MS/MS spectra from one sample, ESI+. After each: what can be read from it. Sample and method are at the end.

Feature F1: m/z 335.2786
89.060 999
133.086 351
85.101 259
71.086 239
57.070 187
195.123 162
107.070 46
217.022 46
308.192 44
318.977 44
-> Tentatively 2-[2-[2-(2-decoxyethoxy)ethoxy]ethoxy]ethanol, CCCCCCCCCCOCCOCCOCCOCCO or a related isomer (C18H38O5, [M+H]+). Class: Organooxygen compounds. RT 379 s.
Assigned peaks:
57.070: C4H9+
71.086: C5H11+
85.101: C6H13+
107.070: C4H11O3+
195.123: C8H19O5+
Possible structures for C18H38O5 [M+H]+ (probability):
2-[2-[2-(2-decoxyethoxy)ethoxy]ethoxy]ethanol, CCCCCCCCCCOCCOCCOCCOCCO (0.69)
none of these (0.31)

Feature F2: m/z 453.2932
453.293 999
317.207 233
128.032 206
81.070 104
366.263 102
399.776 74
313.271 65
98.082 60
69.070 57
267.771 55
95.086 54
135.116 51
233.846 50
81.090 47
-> Ion formula probably C22H42N2NaO6+. RT 379 s.
Assigned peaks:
69.070: C5H9+
81.070: C6H9+
95.086: C7H11+
128.032: C3H7NNaO3+
317.207: C15H29N2O5+
453.293: C22H42N2NaO6+ precursor

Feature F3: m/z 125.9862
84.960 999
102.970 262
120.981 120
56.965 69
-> Likely calcium adduct ion: CaC3H4NO2+. RT 380 s.
